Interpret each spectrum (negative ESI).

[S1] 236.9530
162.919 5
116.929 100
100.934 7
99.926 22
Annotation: Reads as inorganic or metal-containing ion. A better scan would help confirm this. RT 1155 s. Collision energy 77.

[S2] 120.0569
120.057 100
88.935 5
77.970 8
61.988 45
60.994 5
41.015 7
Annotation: Ion formula C6H6N3-; adduct and structure open. A better scan would help confirm this. RT 1155 s. Collision energy 77.

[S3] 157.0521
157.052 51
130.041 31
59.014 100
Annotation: Ion formula C8H5N4-; adduct and structure open. A better scan would help confirm this. The spectrum may be mixed. RT 1156 s. Collision energy 77.

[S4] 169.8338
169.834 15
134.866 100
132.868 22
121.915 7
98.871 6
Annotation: Reads as inorganic or metal-containing ion. RT 1156 s. Collision energy 77.

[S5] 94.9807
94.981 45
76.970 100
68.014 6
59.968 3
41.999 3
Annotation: Ion formula CH3O3S-; adduct and structure open. A better scan would help confirm this. RT 1156 s. Collision energy 77.
Chance of each structure for CH4O3S [M-H]-: C=S(=O)(O)O 7%; Methanesulfonic acid, CS(=O)(=O)O 6%; hydroxymethanesulfinic acid, O=S(O)CO 3%; not listed 84%
Peak formulas, by exact mass: 76.970 = CHO2S- (H2O lost); 94.981 = precursor

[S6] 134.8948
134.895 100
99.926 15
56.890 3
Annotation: Reads as inorganic or metal-containing ion. A better scan would help confirm this. RT 1156 s. Collision energy 77.

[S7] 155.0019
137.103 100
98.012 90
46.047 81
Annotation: Ion formula probably C3H7O5S-. A better scan would help confirm this. RT 1157 s. Collision energy 77.

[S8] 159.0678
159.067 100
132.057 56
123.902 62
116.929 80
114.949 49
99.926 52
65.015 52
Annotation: Ion formula probably C8H7N4-. A better scan would help confirm this. Some main peaks are unassigned, so the spectrum may be mixed. RT 1157 s. Collision energy 77.

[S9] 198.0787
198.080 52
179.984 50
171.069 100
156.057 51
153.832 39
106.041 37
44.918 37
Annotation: C10H8N5-; most likely C10H9N5 as [M-H]-. No structure assigned. RT 1157 s. Collision energy 77.
Peak formulas, by exact mass: 106.041 = C5H4N3- (C5H4N2 lost); 156.057 = C9H6N3- (CH2N2 lost); 171.069 = C9H7N4- (HCN lost); 198.080 = precursor

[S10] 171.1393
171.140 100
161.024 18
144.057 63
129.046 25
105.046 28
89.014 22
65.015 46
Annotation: C10H19O2-; most likely C10H20O2 as [M-H]-. No structure assigned. Some main peaks are unassigned, so the spectrum may be mixed. The spectrum may be mixed. RT 1157 s. Collision energy 77.

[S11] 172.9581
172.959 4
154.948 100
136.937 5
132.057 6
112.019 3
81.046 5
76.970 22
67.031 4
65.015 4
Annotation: Ion formula probably C2H5O5S2-. A better scan would help confirm this. RT 1157 s. Collision energy 77.
Peak formulas, by exact mass: 76.970 = CHO2S- (CH4O3S lost); 136.937 = C2HO3S2- (2 H2O lost); 154.948 = C2H3O4S2- (H2O lost); 172.959 = precursor

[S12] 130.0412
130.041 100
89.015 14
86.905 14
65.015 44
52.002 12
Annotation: C7H4N3-; most likely C7H5N3 as [M-H]-. No structure assigned. RT 1157 s. Collision energy 77.
Chance of each structure for C7H5N3 [M-H]-: 3,4,10-triazabicyclo[5.3.0]deca-1(7),2,4,5,8-pentaene, C1=Cc2cc[nH]c2C=NN=1 14%; 2-(1,3-dihydropyrrol-2-ylidene)propanedinitrile, N#CC(C#N)=C1CC=CN1 6%; not listed 80%
Peak formulas, by exact mass: 65.015 = C3HN2- (C4H3N lost); 130.041 = precursor

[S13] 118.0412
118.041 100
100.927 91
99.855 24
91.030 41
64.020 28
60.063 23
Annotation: C6H4N3-; most likely C6H5N3 as [M-H]-. No structure assigned. RT 1157 s. Collision energy 77.

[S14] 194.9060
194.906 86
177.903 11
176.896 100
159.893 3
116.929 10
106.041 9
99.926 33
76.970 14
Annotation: Reads as inorganic or metal-containing ion. RT 1158 s. Collision energy 77.

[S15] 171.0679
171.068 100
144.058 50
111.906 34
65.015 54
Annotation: C9H7N4-; most likely C9H8N4 as [M-H]-. No structure assigned. The spectrum may be mixed. RT 1158 s. Collision energy 77.
Peak formulas, by exact mass: 65.015 = C3HN2-; 144.058 = C8H6N3- (HCN lost); 171.068 = precursor

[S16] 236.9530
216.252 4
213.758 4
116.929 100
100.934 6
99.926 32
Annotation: Reads as inorganic or metal-containing ion. A better scan would help confirm this. RT 1158 s. Collision energy 77.

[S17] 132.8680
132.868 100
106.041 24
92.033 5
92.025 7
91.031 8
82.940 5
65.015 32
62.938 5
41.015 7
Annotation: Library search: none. No formula scored well. RT 1159 s. Collision energy 77.

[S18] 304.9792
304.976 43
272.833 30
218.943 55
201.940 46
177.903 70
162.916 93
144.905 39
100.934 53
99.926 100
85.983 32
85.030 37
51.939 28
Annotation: Reads as inorganic or metal-containing ion. RT 1159 s. Collision energy 77.

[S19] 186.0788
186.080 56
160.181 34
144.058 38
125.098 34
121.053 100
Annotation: C9H8N5-; most likely C9H9N5 as [M-H]-. No structure assigned. RT 1159 s. Collision energy 77.

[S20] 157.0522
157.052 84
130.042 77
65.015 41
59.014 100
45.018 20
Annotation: C8H5N4-; most likely C8H6N4 as [M-H]-. No structure assigned. The spectrum may be mixed. RT 1159 s. Collision energy 77.

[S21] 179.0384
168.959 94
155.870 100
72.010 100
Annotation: Ion formula probably C6H11O4S-. A better scan would help confirm this. Some main peaks are unassigned, so the spectrum may be mixed. RT 1159 s. Collision energy 77.

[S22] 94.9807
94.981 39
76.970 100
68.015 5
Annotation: CH3O3S-; most likely CH4O3S as [M-H]-. No structure assigned. A better scan would help confirm this. RT 1160 s. Collision energy 77.
Chance of each structure for CH4O3S [M-H]-: Methanesulfonic acid, CS(=O)(=O)O 29%; C=S(=O)(O)O 5%; hydroxymethanesulfinic acid, O=S(O)CO 3%; not listed 63%
Peak formulas, by exact mass: 76.970 = CHO2S- (H2O lost); 94.981 = precursor

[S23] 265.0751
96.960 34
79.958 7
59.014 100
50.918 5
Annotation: Ion formula C10H17O6S-; adduct and structure open. A better scan would help confirm this. RT 1160 s. Collision energy 77.
Peak formulas, by exact mass: 59.014 = C2H3O2-; 96.960 = HO4S-

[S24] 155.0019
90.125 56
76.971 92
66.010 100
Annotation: Ion formula probably C3H7O5S-. A better scan would help confirm this. RT 1160 s. Collision energy 77.

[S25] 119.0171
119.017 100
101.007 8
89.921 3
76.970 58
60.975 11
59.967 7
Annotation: Ion formula probably C4H7O2S-. RT 1160 s. Collision energy 77.
Peak formulas, by exact mass: 60.975 = CHOS- (C3H6O lost); 76.970 = CHO2S- (C3H6 lost); 101.007 = C4H5OS- (H2O lost); 119.017 = precursor

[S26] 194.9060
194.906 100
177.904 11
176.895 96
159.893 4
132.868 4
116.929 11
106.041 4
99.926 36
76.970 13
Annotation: Reads as inorganic or metal-containing ion. RT 1161 s. Collision energy 77.

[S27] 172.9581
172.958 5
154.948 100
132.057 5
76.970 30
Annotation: Ion formula probably C2H5O5S2-. A better scan would help confirm this. RT 1161 s. Collision energy 77.
Peak formulas, by exact mass: 76.970 = CHO2S- (CH4O3S lost); 154.948 = C2H3O4S2- (H2O lost); 172.958 = precursor

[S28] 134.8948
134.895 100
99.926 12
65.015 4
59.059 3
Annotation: Reads as inorganic or metal-containing ion. A better scan would help confirm this. The spectrum may be mixed. RT 1161 s. Collision energy 77.

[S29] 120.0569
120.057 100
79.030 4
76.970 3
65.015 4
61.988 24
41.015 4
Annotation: Ion formula C6H6N3-; adduct and structure open. RT 1161 s. Collision energy 77.

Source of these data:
Source: Escherichia coli
MS platform: Thermo Orbitrap Exploris 240
Preparation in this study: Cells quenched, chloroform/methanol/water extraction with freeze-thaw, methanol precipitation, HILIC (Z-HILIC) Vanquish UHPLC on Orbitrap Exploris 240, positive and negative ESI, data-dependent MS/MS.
This injection: time: 2 h; dose: 4x MIC; material: bacterial cell pellet; strain: clinical isolate
Data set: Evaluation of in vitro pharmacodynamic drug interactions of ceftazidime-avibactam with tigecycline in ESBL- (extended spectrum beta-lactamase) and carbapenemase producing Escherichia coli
